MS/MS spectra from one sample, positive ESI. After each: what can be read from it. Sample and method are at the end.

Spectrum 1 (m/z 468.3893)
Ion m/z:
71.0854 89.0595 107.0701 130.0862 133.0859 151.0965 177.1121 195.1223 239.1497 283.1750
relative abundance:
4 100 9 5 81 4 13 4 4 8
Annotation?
Ion C24H54NO7+, likely [M+NH4]+ of C24H50O7; structure open. Class: Organooxygen compounds. tR 19.1 min.
Annotated peaks: 107.0701 C4H11O3+; 239.1497 C10H23O6+; 283.1750 C12H27O7+
Possible structures for C24H50O7 [M+NH4]+ (probability): Hexaethylene glycol monododecyl ether, CCCCCCCCCCCCOCCOCCOCCOCCOCCOCCO (38%); CCCCCCCCCCC(C)OCCOCCOCCOCCOCCOCCO (in silico) (5%); none of these (57%)

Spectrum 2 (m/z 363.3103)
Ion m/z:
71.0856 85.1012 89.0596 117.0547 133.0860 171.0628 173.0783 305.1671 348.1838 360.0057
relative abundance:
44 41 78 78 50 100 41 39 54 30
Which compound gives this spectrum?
Tentative composition C20H43O5+. Class: Organooxygen compounds. tR 19.2 min.
Annotated peaks: 71.0856 C5H11+; 85.1012 C6H13+; 117.0547 C5H9O3+

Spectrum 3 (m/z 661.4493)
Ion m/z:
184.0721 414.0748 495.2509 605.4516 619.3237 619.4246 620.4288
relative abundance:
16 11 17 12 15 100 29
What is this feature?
The ion is C33H66NaO11+. This ion alone may not settle the call. tR 19.2 min.

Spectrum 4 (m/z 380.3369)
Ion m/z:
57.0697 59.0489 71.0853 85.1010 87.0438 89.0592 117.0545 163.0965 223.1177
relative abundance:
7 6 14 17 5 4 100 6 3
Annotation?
Tentative composition C20H46NO5+. tR 19.2 min.
Annotated peaks: 57.0697 C4H9+; 59.0489 C3H7O+; 71.0853 C5H11+; 85.1010 C6H13+; 87.0438 C4H7O2+; 117.0545 C5H9O3+; 163.0965 C7H15O4+

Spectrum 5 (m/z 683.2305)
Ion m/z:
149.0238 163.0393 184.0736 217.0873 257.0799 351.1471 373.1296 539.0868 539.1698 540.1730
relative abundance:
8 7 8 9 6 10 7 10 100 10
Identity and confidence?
Tentative composition C33H40NaO14+. This scan alone may not settle the call. tR 19.3 min.
Annotated peaks: 149.0238 C8H5O3+; 163.0393 C9H7O3+; 257.0799 C15H13O4+; 539.1698 C32H27O8+

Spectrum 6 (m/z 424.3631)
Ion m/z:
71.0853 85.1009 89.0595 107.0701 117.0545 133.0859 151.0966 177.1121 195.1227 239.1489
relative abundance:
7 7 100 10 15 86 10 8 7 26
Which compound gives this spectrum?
Likely Laureth-5, CCCCCCCCCCCCOCCOCCOCCOCCOCCO or a close isomer (C22H46O6, [M+NH4]+). Class: Organooxygen compounds. tR 19.2 min.
Annotated peaks: 71.0853 C5H11+; 85.1009 C6H13+; 107.0701 C4H11O3+; 117.0545 C5H9O3+; 151.0966 C6H15O4+; 195.1227 C8H19O5+; 239.1489 C10H23O6+
Possible structures for C22H46O6 [M+NH4]+ (probability): Laureth-5, CCCCCCCCCCCCOCCOCCOCCOCCOCCO (43%); CCCCCCCCCCC(C)OCCOCCOCCOCCOCCO (17%); CCCCCCCCCC(CC)OCCOCCOCCOCCOCCO (9%); CCCCCCCC(CCCC)OCCOCCOCCOCCOCCO (4%); none of these (27%)

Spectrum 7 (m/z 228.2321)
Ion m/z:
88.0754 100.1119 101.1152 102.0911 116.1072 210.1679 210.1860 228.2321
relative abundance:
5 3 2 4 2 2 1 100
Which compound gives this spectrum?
Likely Tetradecanamide, CCCCCCCCCCCCCC(N)=O or a close isomer (C14H29NO, [M+H]+). Class: Fatty Acyls. tR 19.3 min.
Annotated peaks: 88.0754 C4H10NO+; 100.1119 C6H14N+; 102.0911 C5H12NO+; 116.1072 C6H14NO+; 228.2321 C14H30NO+ (precursor)
Possible structures for C14H29NO [M+H]+ (probability): Tetradecanamide, CCCCCCCCCCCCCC(N)=O (79%); none of these (21%)

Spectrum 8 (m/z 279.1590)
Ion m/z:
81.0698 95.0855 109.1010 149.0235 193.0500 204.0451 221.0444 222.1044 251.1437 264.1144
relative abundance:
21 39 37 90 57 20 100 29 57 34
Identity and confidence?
Tentative composition C16H23O4+. tR 19.3 min.

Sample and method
Source given for the study: environmental samples
Mass spectrometer: Q Exactive
Preparation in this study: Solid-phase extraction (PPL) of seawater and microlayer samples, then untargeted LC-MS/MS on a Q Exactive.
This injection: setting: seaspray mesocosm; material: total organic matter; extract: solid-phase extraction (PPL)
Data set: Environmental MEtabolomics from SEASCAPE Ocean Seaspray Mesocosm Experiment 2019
